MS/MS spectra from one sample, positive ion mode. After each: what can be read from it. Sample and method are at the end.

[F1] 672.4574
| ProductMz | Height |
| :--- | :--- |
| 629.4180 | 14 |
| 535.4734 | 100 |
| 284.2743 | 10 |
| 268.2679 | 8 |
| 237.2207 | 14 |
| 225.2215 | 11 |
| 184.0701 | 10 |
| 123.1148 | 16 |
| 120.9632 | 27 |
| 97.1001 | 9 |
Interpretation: Tentatively the lipid PE 29:0 (C34H68NO8P, [M+Na]+). Confidence 0.63. RT 529 s.
Annotated peaks: m/z 629.4180 C32H63NaO8P+; m/z 237.2207 C16H29O+; m/z 225.2215 C15H29O+; m/z 97.1001 C7H13+

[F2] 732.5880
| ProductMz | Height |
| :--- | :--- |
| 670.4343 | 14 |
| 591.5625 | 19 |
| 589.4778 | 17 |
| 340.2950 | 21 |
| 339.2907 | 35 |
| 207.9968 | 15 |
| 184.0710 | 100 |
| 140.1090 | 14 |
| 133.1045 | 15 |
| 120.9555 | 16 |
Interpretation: Tentative composition C41H83NO7P+. Likely class: Glycerophospholipids. Confidence 0.62. RT 555 s.

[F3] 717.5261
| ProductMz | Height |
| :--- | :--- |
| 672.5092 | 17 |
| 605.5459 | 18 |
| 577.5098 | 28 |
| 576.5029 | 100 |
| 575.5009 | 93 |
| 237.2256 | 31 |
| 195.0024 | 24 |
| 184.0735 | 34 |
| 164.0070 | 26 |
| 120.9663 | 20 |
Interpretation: Losses from the precursor: C2H8NO4P to 576.5029. Formula: undetermined. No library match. RT 621 s.

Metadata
Organism listed for the study: Homo sapiens
MS platform: maXis
Preparation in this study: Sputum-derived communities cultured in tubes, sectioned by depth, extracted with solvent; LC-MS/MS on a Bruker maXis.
Run details: treatment: untreated; material: sputum culture section
Project: 3D WinCF Tubes
